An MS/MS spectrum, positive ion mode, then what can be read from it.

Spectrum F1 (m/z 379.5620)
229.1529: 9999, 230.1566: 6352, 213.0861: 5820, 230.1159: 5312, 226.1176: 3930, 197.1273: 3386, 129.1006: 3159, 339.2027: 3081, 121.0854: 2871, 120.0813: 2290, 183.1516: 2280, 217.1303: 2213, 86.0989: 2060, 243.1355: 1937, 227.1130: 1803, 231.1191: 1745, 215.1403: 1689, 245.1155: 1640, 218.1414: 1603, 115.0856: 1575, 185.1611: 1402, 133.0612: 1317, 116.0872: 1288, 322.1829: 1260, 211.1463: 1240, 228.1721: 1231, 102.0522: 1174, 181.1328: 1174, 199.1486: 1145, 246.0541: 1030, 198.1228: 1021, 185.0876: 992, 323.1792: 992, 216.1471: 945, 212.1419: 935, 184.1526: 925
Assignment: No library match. No confident formula. Low-mass fragments fit 121.0854 C5H13O3+, 115.0856 C5H11N2O+. RT 204 s.

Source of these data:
MS platform: maXis
Sample: setting: bioreactor; treatment: Glycocholic acid; time: 1 h
Project: Bile Acid Bioreactor Samples
MassIVE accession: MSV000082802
